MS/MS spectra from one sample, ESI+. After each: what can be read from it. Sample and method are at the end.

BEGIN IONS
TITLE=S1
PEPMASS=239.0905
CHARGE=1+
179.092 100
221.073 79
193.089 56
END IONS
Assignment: Tentative composition C12H15O5+. A better scan would help confirm this. Eluted at 10.4 min.

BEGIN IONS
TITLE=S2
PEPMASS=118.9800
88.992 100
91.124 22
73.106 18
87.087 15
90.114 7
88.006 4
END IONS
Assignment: Likely inorganic or metal-containing ion. A better scan would help confirm this. Confidence 0.78. Eluted at 10.4 min.

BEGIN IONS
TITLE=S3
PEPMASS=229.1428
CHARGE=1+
211.132 100 C12H19O3+ loss of H2O
147.043 46
129.109 40
193.165 10
111.119 7
197.088 6
212.240 6
85.069 5
END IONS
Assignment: Tentative composition C12H21O4+. A better scan would help confirm this. Confidence 0.86. Eluted at 10.4 min.

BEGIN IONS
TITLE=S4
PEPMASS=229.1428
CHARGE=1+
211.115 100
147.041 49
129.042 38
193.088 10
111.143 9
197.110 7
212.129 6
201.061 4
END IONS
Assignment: Tentative composition C12H21O4+. A better scan would help confirm this. Some main peaks are unassigned, so the spectrum may be mixed. Eluted at 10.4 min.

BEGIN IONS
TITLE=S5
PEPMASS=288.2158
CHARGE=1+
229.178 100 C13H25O3+ loss of C2H5NO
85.074 41
END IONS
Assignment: Tentative composition C15H30NO4+. A better scan would help confirm this. Confidence 0.84. Eluted at 10.4 min.

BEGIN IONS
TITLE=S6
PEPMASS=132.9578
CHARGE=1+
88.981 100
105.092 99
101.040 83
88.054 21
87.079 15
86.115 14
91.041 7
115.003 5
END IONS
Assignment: Likely inorganic or metal-containing ion. A better scan would help confirm this. Confidence 0.72. Eluted at 10.4 min.

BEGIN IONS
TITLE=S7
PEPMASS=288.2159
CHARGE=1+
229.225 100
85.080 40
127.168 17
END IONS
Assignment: Tentative composition C15H30NO4+. A better scan would help confirm this. Some main peaks are unassigned, so the spectrum may be mixed. Eluted at 10.4 min.

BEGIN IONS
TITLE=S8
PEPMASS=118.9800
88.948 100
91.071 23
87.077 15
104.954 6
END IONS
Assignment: Likely inorganic or metal-containing ion. A better scan would help confirm this. Confidence 0.78. Eluted at 10.4 min.

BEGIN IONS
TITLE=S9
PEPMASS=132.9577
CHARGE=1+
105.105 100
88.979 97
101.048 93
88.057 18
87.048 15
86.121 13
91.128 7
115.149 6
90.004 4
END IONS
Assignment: Likely inorganic or metal-containing ion. A better scan would help confirm this. Confidence 0.73. Eluted at 10.4 min.

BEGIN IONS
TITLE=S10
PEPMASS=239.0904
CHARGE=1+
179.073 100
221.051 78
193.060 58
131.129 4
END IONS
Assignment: Tentative composition C12H15O5+. A better scan would help confirm this. Some main peaks are unassigned, so the spectrum may be mixed. Eluted at 10.4 min.

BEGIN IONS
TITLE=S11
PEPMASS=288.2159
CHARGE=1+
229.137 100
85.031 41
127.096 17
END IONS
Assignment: Tentative composition C15H30NO4+. Some main peaks are unassigned, so the spectrum may be mixed. Eluted at 10.4 min.

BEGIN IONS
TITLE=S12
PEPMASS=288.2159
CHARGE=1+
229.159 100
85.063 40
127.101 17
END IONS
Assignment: Tentative composition C15H30NO4+. A better scan would help confirm this. Some main peaks are unassigned, so the spectrum may be mixed. Eluted at 10.4 min.

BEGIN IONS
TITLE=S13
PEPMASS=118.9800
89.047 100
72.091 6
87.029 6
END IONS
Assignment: Likely inorganic or metal-containing ion. A better scan would help confirm this. Confidence 0.78. Eluted at 10.4 min.

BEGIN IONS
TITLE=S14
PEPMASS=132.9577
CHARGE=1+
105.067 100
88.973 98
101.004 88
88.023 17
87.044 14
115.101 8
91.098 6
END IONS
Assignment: Likely inorganic or metal-containing ion. A better scan would help confirm this. Confidence 0.72. Eluted at 10.4 min.

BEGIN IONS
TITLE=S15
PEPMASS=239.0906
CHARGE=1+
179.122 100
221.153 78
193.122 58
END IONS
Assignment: The ion is C12H15O5+. A better scan would help confirm this. Some main peaks are unassigned, so the spectrum may be mixed. Eluted at 10.4 min.

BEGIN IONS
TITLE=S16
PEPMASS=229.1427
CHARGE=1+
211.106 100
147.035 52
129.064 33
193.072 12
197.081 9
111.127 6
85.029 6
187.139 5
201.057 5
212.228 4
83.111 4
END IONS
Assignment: Tentative composition C12H21O4+. A better scan would help confirm this. Some main peaks are unassigned, so the spectrum may be mixed. Eluted at 10.4 min.

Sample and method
Sample origin: Homo sapiens
Instrument: LTQ Orbitrap Velos (Thermo Scientific)
Study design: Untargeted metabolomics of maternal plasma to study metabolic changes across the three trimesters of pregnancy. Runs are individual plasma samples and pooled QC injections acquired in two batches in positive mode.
Run details: material: maternal plasma
Data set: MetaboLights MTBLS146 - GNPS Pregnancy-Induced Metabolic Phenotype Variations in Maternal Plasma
